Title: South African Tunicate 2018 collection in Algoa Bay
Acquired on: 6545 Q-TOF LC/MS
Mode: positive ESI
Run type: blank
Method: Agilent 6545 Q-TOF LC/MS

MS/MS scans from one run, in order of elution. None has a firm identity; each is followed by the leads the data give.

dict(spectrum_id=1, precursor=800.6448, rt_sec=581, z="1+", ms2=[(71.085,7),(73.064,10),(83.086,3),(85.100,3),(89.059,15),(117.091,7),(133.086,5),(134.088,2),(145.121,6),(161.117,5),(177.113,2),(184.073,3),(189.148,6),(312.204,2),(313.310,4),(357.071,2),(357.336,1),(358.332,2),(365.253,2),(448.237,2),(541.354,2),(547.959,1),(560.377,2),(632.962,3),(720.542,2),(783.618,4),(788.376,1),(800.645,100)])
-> Ion C42H90NO12+, likely [M+NH4]+ of C42H86O12; structure open. Confidence 0.74.
Structure candidates for C42H86O12 [M+NH4]+, most likely first: 18% CCCCCCCCCCCCCCCCOCCOCCOCCOCCOCCOCCOCCOCCOCCOCCOCCOCCCC; 5% CCCCCCCCCCOCCOCCOCCOCCOCCOCCOCCOCCOCCOCCOCCOCCCCCCCCCC; 4% CCCCCCCCCCCCOCCOCCOCCOCCOCCOCCOCCOCCOCCOCCOCCOCCCCCCCC; 3% CCCCCCCCCCCCCCCCCCOCCOCCOCCOCCOCCOCCOCCOCCOCCOCCOCCOCC; 70% none of these
Peak assignments: 800.645 = C42H90NO12+ precursor; 783.618 = C42H87O12+; 448.237 = C17H38NO12+; 365.253 = C18H37O7+; 358.332 = C21H44NO3+; 357.336 = C22H45O3+; 313.310 = C20H41O2+; 189.148 = C10H21O3+; 184.073 = C9H12O4+•; 161.117 = C8H17O3+; 117.091 = C6H13O2+; 83.086 = C6H11+; 73.064 = C4H9O+; 71.085 = C5H11+

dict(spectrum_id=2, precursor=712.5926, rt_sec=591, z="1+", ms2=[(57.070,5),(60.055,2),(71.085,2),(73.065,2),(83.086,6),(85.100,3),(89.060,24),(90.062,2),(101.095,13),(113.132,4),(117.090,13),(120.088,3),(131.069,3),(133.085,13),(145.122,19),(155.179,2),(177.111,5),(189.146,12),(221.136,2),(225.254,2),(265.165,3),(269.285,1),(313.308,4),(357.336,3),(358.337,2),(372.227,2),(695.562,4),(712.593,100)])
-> Ion C38H82NO10+, likely [M+NH4]+ of C38H78O10; structure open. Likely class: Organooxygen compounds. Confidence 0.74.
Structure candidates for C38H78O10 [M+NH4]+, most likely first: 37% CCCCCCCCCCCCCCCCOCCOCCOCCOCCOCCOCCOCCOCCOCCOCCCC; 17% CCCCCCCCCCCCOCCOCCOCCOCCOCCOCCOCCOCCOCCOCCCCCCCC; 6% CCCCCCCCCCOCCOCCOCCOCCOCCOCCOCCOCCOCCOCCCCCCCCCC; 3% CCCCCCCCCCCCCOCCOCCOCCOCCOCCOCCOCCOCCOCCOCCCCCCC; 37% none of these
Peak assignments: 712.593 = C38H82NO10+ precursor; 357.336 = C22H45O3+; 269.285 = C18H37O+; 265.165 = C12H25O6+; 155.179 = C11H23+; 145.122 = C8H17O2+; 117.090 = C6H13O2+; 113.132 = C8H17+; 101.095 = C6H13O+; 85.100 = C6H13+; 83.086 = C6H11+; 73.065 = C4H9O+; 71.085 = C5H11+; 57.070 = C4H9+

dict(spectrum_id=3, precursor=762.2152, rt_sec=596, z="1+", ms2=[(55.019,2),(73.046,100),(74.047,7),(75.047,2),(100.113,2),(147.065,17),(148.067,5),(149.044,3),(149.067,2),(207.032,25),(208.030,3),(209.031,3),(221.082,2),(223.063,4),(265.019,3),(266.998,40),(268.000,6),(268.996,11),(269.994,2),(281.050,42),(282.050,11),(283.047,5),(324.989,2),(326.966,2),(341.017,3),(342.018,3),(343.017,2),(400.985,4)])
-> Reads as siloxane background ion. Confidence 0.95.

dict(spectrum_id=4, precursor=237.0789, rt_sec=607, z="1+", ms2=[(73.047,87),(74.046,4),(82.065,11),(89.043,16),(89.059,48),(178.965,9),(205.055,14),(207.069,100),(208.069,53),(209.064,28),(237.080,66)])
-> Likely magnesium adduct ion: MgC9H15N3OS+. Confidence 0.54.

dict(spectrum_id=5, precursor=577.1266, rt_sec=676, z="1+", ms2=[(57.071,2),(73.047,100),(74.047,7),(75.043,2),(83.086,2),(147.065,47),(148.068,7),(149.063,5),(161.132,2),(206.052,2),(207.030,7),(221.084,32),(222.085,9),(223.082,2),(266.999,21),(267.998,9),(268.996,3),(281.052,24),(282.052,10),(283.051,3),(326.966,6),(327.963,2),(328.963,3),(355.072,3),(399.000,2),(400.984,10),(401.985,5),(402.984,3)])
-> Reads as siloxane background ion. Confidence 0.95.

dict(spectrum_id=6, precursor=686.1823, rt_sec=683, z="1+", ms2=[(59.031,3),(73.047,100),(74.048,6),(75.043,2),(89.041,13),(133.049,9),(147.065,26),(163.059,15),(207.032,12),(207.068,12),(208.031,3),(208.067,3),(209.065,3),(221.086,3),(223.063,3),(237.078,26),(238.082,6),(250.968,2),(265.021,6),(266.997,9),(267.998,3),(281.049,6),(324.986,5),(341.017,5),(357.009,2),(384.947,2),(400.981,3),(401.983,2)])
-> Reads as siloxane background ion. Confidence 0.95.

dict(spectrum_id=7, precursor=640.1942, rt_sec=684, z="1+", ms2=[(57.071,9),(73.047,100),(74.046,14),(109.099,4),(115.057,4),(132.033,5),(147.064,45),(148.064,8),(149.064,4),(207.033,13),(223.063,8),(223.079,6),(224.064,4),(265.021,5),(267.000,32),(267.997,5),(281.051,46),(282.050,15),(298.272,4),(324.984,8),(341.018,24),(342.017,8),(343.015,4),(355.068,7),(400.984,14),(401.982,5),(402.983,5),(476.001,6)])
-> Reads as siloxane background ion. Confidence 0.95.

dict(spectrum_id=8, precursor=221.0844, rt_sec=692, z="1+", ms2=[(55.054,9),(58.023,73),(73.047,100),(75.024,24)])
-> Reads as siloxane background ion. Confidence 0.95.

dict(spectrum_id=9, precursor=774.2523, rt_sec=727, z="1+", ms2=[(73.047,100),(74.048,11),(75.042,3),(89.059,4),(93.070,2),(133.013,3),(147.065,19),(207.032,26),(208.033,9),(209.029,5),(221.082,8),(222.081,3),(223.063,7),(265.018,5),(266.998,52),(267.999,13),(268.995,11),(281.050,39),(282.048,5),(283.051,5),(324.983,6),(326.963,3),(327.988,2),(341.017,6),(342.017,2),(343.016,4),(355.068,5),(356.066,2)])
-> Reads as siloxane background ion. Confidence 0.95.

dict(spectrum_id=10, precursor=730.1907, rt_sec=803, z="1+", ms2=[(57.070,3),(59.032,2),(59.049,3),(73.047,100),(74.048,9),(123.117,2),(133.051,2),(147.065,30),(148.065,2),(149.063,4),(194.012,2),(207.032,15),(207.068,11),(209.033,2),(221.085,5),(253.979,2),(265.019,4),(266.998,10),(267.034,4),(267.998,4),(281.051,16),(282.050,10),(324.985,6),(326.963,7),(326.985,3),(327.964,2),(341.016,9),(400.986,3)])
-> Reads as siloxane background ion. Confidence 0.95.

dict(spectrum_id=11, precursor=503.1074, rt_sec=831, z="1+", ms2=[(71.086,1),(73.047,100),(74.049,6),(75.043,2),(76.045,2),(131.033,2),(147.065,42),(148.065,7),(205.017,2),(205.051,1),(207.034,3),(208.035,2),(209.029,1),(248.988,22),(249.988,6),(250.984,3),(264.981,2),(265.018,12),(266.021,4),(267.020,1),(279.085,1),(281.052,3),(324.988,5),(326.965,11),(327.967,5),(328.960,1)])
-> Reads as siloxane background ion. Confidence 0.95.

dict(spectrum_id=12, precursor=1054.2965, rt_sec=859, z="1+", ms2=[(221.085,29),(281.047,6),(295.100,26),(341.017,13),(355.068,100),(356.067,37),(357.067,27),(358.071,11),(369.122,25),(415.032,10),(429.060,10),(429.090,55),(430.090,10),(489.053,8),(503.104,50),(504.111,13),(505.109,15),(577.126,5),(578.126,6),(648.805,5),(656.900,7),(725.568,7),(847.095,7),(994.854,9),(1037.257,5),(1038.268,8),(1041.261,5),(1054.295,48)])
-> Reads as siloxane background ion. A better scan would help confirm this. Confidence 0.93.

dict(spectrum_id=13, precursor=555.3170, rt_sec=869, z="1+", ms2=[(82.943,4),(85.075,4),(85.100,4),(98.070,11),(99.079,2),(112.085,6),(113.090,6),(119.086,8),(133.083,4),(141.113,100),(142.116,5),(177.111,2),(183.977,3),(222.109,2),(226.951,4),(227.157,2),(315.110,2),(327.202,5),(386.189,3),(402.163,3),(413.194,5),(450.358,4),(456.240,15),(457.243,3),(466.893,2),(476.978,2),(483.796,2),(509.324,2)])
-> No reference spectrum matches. Formula: undetermined. By mass alone: 141.113 C6H13N4+, 119.086 C9H11+.

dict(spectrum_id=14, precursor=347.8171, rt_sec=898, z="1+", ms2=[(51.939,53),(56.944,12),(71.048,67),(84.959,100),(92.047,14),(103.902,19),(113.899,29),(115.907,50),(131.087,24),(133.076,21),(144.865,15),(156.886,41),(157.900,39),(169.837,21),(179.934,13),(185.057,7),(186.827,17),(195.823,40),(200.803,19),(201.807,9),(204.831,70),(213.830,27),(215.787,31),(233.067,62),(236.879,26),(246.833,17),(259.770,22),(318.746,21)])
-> Reads as inorganic or metal-containing ion. Confidence 0.65.
